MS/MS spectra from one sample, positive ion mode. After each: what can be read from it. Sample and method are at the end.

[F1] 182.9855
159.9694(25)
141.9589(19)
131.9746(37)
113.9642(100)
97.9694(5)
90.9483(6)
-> Reads as inorganic or metal-containing ion. It comes off at 20 s.

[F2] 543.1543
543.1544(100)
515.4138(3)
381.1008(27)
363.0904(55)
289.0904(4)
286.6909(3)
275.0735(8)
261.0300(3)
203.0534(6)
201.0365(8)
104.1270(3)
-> Tentative composition C18H32NaO17+. It comes off at 27 s.
Assigned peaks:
203.0534: C6H12NaO6+
289.0904: C10H18NaO8+
363.0904: C12H20NaO11+ (loss of C6H12O6)
381.1008: C12H22NaO12+ (loss of C6H10O5)
543.1544: C18H32NaO17+ (precursor)

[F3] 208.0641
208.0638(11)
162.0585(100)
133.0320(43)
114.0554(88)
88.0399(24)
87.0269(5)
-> Likely 2-(carboxymethylamino)-4-methylsulfanylbutanoic acid, CSCCC(NCC(=O)O)C(=O)O (C7H13NO4S, [M+H]+). It comes off at 31 s.
Ranked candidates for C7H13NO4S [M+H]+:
2-(carboxymethylamino)-4-methylsulfanylbutanoic acid, CSCCC(NCC(=O)O)C(=O)O (0.74)
other (0.26)
Assigned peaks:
87.0269: C4H7S+ (loss of C3H7NO4)
88.0399: C3H6NO2+ (loss of C4H8O2S)
114.0554: C5H8NO2+ (loss of C2H6O2S)
133.0320: C5H9O2S+ (piece *C(CCSC)C(=O)O)
162.0585: C6H12NO2S+ (loss of CH2O2)
208.0638: C7H14NO4S+ (precursor)

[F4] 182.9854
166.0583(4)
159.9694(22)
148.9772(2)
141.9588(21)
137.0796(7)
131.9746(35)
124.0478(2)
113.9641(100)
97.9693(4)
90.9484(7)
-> Reads as inorganic or metal-containing ion. It comes off at 35 s.

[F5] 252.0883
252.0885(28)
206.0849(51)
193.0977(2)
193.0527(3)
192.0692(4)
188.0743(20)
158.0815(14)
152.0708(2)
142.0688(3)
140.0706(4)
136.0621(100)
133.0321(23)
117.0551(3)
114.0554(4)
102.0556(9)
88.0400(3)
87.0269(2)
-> Low-mass fragments fit 158.0815 C7H12NO3+, 102.0556 C4H8NO2+. It comes off at 37 s.

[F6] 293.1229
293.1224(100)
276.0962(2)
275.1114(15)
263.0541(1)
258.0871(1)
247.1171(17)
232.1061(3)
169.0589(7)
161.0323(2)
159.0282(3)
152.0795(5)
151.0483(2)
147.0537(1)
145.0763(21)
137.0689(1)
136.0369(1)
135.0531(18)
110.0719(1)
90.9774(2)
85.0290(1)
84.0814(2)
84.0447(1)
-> Ion C11H18N4NaO4+, likely [M+Na]+ of C11H18N4O4; structure open. Class: Carboxylic acids and derivatives. A better scan would help confirm this. It comes off at 40 s.
Assigned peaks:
84.0447: C4H6NO+
84.0814: C5H10N+
85.0290: C4H5O2+
110.0719: C5H8N3+ (loss of C6H10NNaO4)
135.0531: C5H8N2NaO+ (loss of C6H10N2O3)
136.0369: C5H7NNaO2+ (loss of C6H11N3O2)
137.0689: C5H10N2NaO+ (loss of C6H8N2O3)
145.0763: C9H9N2+ (loss of C2H9N2NaO4)
147.0537: C6H8N2NaO+ (loss of C5H10N2O3)
151.0483: C5H8N2NaO2+ (loss of C6H10N2O2)
152.0795: C5H11N3NaO+ (loss of C6H7NO3)
159.0282: C5H4N4NaO+ (loss of C6H14O3)
161.0323: C6H6N2NaO2+ (loss of C5H12N2O2)
169.0589: C5H10N2NaO3+ (loss of C6H8N2O)
232.1061: C10H15N3NaO2+ (loss of CH3NO2)
247.1171: C10H16N4NaO2+ (loss of CH2O2)
275.1114: C11H16N4NaO3+ (loss of H2O)
276.0962: C11H15N3NaO4+ (loss of NH3)
293.1224: C11H18N4NaO4+ (precursor)

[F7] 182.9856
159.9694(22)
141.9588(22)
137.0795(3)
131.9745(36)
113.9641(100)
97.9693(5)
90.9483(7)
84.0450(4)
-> Reads as inorganic or metal-containing ion. It comes off at 41 s.

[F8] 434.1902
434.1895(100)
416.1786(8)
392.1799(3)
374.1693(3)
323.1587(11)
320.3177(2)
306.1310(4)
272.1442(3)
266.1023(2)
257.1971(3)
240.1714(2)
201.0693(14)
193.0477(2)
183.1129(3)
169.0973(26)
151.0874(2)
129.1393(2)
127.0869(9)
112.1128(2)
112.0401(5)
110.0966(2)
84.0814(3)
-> Ion C17H32N5O4S2+, likely [M+H]+ of C17H31N5O4S2; structure open. It comes off at 45 s.
Assigned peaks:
84.0814: C5H10N+
110.0966: C7H12N+
112.0401: C5H6NO2+
112.1128: C7H14N+
127.0869: C6H11N2O+
129.1393: C7H17N2+
151.0874: C8H11N2O+
169.0973: C8H13N2O2+
183.1129: C9H15N2O2+
193.0477: C6H13N2OS2+
201.0693: C8H13N2O2S+
240.1714: C12H22N3O2+ (loss of C5H10N2O2S2)
257.1971: C12H25N4O2+ (loss of C5H7NO2S2)
272.1442: C12H22N3O2S+ (loss of C5H10N2O2S)
306.1310: C12H24N3O2S2+ (loss of C5H8N2O2)
323.1587: C12H27N4O2S2+ (loss of C5H5NO2)
374.1693: C15H28N5O2S2+ (loss of C2H4O2)
392.1799: C15H30N5O3S2+ (loss of C2H2O)
416.1786: C17H30N5O3S2+ (loss of H2O)
434.1895: C17H32N5O4S2+ (precursor)

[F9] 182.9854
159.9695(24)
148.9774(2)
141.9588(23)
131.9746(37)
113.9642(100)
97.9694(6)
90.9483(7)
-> Reads as inorganic or metal-containing ion. It comes off at 47 s.

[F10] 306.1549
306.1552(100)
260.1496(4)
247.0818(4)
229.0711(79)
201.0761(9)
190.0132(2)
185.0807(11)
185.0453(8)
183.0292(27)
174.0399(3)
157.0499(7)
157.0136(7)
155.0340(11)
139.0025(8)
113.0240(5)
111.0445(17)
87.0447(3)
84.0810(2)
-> Tentative composition C13H24NO7+. It comes off at 49 s.
Assigned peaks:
111.0445: C6H7O2+ (loss of C7H17NO5)
113.0240: C5H5O3+ (loss of C8H19NO4)
155.0340: C7H7O4+ (loss of C6H17NO3)
157.0136: C6H5O5+ (loss of C7H19NO2)
157.0499: C7H9O4+ (loss of C6H15NO3)
185.0807: C9H13O4+ (loss of C4H11NO3)
201.0761: C9H13O5+ (loss of C4H11NO2)
229.0711: C10H13O6+ (loss of C3H11NO)
247.0818: C10H15O7+ (loss of C3H9N)
260.1496: C12H22NO5+ (loss of CH2O2)
306.1552: C13H24NO7+ (precursor)

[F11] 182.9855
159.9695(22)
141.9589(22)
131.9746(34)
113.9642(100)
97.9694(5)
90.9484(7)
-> Reads as inorganic or metal-containing ion. It comes off at 52 s.

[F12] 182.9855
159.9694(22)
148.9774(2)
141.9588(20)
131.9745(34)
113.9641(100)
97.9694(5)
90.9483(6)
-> Reads as inorganic or metal-containing ion. It comes off at 57 s.

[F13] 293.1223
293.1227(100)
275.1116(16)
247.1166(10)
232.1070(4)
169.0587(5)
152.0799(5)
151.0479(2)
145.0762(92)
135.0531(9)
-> Ion C11H18N4NaO4+, likely [M+Na]+ of C11H18N4O4; structure open. Class: Carboxylic acids and derivatives. A better scan would help confirm this. It comes off at 58 s.
Assigned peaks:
135.0531: C5H8N2NaO+ (loss of C6H10N2O3)
145.0762: C9H9N2+ (loss of C2H9N2NaO4)
152.0799: C5H11N3NaO+ (loss of C6H7NO3)
169.0587: C5H10N2NaO3+ (loss of C6H8N2O)
232.1070: C10H15N3NaO2+ (loss of CH3NO2)
247.1166: C10H16N4NaO2+ (loss of CH2O2)
275.1116: C11H16N4NaO3+ (loss of H2O)
293.1227: C11H18N4NaO4+ (precursor)

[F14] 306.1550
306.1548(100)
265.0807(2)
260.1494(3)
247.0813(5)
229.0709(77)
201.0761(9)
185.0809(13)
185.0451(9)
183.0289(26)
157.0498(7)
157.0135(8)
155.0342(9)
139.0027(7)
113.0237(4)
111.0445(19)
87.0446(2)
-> Tentative composition C13H24NO7+. It comes off at 59 s.
Assigned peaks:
111.0445: C6H7O2+ (loss of C7H17NO5)
113.0237: C5H5O3+ (loss of C8H19NO4)
155.0342: C7H7O4+ (loss of C6H17NO3)
157.0135: C6H5O5+ (loss of C7H19NO2)
157.0498: C7H9O4+ (loss of C6H15NO3)
185.0809: C9H13O4+ (loss of C4H11NO3)
201.0761: C9H13O5+ (loss of C4H11NO2)
229.0709: C10H13O6+ (loss of C3H11NO)
247.0813: C10H15O7+ (loss of C3H9N)
306.1548: C13H24NO7+ (precursor)

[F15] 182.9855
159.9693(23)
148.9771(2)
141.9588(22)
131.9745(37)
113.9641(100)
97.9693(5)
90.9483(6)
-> Reads as inorganic or metal-containing ion. It comes off at 62 s.

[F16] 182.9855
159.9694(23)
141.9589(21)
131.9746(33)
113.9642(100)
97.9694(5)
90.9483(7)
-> Reads as inorganic or metal-containing ion. It comes off at 67 s.

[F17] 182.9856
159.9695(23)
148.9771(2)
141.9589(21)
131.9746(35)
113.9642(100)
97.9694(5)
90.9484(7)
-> Reads as inorganic or metal-containing ion. It comes off at 78 s.

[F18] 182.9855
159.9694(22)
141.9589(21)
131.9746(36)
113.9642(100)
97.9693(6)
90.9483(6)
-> Reads as inorganic or metal-containing ion. It comes off at 83 s.

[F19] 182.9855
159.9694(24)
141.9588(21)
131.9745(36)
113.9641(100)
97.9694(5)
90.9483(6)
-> Reads as inorganic or metal-containing ion. It comes off at 88 s.

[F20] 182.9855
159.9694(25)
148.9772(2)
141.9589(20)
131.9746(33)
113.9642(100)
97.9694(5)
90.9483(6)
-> Reads as inorganic or metal-containing ion. It comes off at 93 s.

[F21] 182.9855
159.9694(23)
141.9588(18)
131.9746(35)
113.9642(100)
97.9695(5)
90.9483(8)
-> Reads as inorganic or metal-containing ion. It comes off at 104 s.

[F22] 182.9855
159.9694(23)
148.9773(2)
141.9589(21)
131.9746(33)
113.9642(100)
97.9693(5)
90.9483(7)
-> Reads as inorganic or metal-containing ion. It comes off at 109 s.

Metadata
Source: Mus musculus
MS platform: Q Exactive
Time: day 96
Treatment: normal chow diet (control)
Extract: methanol-water (4:1)
Material: feces
Method: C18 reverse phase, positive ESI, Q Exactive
Health: healthy
Dataset: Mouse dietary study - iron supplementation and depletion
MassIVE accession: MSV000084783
